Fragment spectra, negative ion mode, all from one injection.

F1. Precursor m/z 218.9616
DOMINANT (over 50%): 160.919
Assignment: Tentative composition C8H5Cl2O3-. A better scan would help confirm this. Much of the strong signal is not assigned to this ion. Observed at 41.8 min. Collision energy 35.

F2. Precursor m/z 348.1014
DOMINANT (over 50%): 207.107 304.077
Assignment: Tentatively Ampicillin, CC1(C)SC2C(NC(=O)C(N)c3ccccc3)C(=O)N2C1C(=O)O or a related isomer (C16H19N3O4S, [M-H]-). A better scan would help confirm this. Observed at 41.8 min. Collision energy 35.
Ranked candidates for C16H19N3O4S [M-H]-: Ampicillin, CC1(C)SC2C(NC(=O)C(N)c3ccccc3)C(=O)N2C1C(=O)O, p=0.56 | CC1(C)SC2CN(NC(=O)Cc3ccccc3)C(=O)N2C1C(=O)O, p=0.06 | Penicillin T, CC1(C)SC2C(NC(=O)Cc3ccc(N)cc3)C(=O)N2C1C(=O)O, p=0.06 | cephradine, CC1=C(C(=O)O)N2C(=O)C(NC(=O)C(N)C3=CCC=CC3)C2SC1, p=0.04 | something else, p=0.28

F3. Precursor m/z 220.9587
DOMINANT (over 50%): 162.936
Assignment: Tentatively 2,4-Dichlorophenoxyacetic acid, O=C(O)COc1ccc(Cl)cc1Cl (C8H6Cl2O3, [M-H]-). Class: Benzene and substituted derivatives. What was isolated is the M+2 isotope of that ion. Observed at 41.8 min. Collision energy 35.

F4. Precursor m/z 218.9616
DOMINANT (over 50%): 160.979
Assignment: Tentative composition C8H5Cl2O3-. Much of the strong signal is not assigned to this ion. Observed at 41.8 min. Collision energy 35.

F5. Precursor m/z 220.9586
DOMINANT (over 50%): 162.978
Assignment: Tentative composition C8H5Cl2O3-. What was isolated is the M+2 isotope of that ion. Observed at 41.8 min. Collision energy 35.

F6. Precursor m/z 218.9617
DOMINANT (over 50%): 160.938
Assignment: Composition C8H5Cl2O3-; not identified further. A better scan would help confirm this. Much of the strong signal is not assigned to this ion. Observed at 41.8 min. Collision energy 35.

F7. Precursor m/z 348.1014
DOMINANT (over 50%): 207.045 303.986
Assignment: Tentatively Ampicillin, CC1(C)SC2C(NC(=O)C(N)c3ccccc3)C(=O)N2C1C(=O)O or a related isomer (C16H19N3O4S, [M-H]-). A better scan would help confirm this. Observed at 41.8 min. Collision energy 35.
Ranked candidates for C16H19N3O4S [M-H]-: Ampicillin, CC1(C)SC2C(NC(=O)C(N)c3ccccc3)C(=O)N2C1C(=O)O, p=0.56 | CC1(C)SC2CN(NC(=O)Cc3ccccc3)C(=O)N2C1C(=O)O, p=0.06 | Penicillin T, CC1(C)SC2C(NC(=O)Cc3ccc(N)cc3)C(=O)N2C1C(=O)O, p=0.06 | cephradine, CC1=C(C(=O)O)N2C(=O)C(NC(=O)C(N)C3=CCC=CC3)C2SC1, p=0.04 | something else, p=0.28

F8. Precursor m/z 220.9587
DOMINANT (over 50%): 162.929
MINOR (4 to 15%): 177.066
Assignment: Composition C8H5Cl2O3-; not identified further. What was isolated is the M+2 isotope of that ion. Observed at 41.8 min. Collision energy 35.

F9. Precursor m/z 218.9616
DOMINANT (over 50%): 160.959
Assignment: Composition C8H5Cl2O3-; not identified further. Much of the strong signal is not assigned to this ion. Observed at 41.8 min. Collision energy 35.

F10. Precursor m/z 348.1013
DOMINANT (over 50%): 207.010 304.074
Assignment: Tentatively Ampicillin, CC1(C)SC2C(NC(=O)C(N)c3ccccc3)C(=O)N2C1C(=O)O or a related isomer (C16H19N3O4S, [M-H]-). A better scan would help confirm this. Observed at 41.9 min. Collision energy 35.
Ranked candidates for C16H19N3O4S [M-H]-: Ampicillin, CC1(C)SC2C(NC(=O)C(N)c3ccccc3)C(=O)N2C1C(=O)O, p=0.56 | CC1(C)SC2CN(NC(=O)Cc3ccccc3)C(=O)N2C1C(=O)O, p=0.06 | Penicillin T, CC1(C)SC2C(NC(=O)Cc3ccc(N)cc3)C(=O)N2C1C(=O)O, p=0.06 | cephradine, CC1=C(C(=O)O)N2C(=O)C(NC(=O)C(N)C3=CCC=CC3)C2SC1, p=0.04 | something else, p=0.28

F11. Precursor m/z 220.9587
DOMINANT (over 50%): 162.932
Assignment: Composition C8H5Cl2O3-; not identified further. What was isolated is the M+2 isotope of that ion. Observed at 41.9 min. Collision energy 35.

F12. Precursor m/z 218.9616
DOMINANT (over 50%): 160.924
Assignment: Composition C8H5Cl2O3-; not identified further. A better scan would help confirm this. Much of the strong signal is not assigned to this ion. Observed at 41.9 min. Collision energy 35.

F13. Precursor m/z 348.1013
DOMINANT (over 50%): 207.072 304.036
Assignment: Tentatively Ampicillin, CC1(C)SC2C(NC(=O)C(N)c3ccccc3)C(=O)N2C1C(=O)O or a related isomer (C16H19N3O4S, [M-H]-). A better scan would help confirm this. Observed at 41.9 min. Collision energy 35.
Ranked candidates for C16H19N3O4S [M-H]-: Ampicillin, CC1(C)SC2C(NC(=O)C(N)c3ccccc3)C(=O)N2C1C(=O)O, p=0.56 | CC1(C)SC2CN(NC(=O)Cc3ccccc3)C(=O)N2C1C(=O)O, p=0.06 | Penicillin T, CC1(C)SC2C(NC(=O)Cc3ccc(N)cc3)C(=O)N2C1C(=O)O, p=0.06 | cephradine, CC1=C(C(=O)O)N2C(=O)C(NC(=O)C(N)C3=CCC=CC3)C2SC1, p=0.04 | something else, p=0.28

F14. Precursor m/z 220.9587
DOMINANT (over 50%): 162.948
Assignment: Composition C8H5Cl2O3-; not identified further. What was isolated is the M+2 isotope of that ion. Observed at 41.9 min. Collision energy 35.

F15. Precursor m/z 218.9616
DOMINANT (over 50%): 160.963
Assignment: Composition C8H5Cl2O3-; not identified further. Much of the strong signal is not assigned to this ion. Observed at 41.9 min. Collision energy 35.

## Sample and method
Listed for the study as a whole: Jatropha curcas, blank sample
Acquired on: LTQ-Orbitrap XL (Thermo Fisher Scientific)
Sample metadata: tissue: fruit; isolate: KDRI2022_SE15_JC0002; organism: Jatropha curcas; dev stage: stage 2
Project: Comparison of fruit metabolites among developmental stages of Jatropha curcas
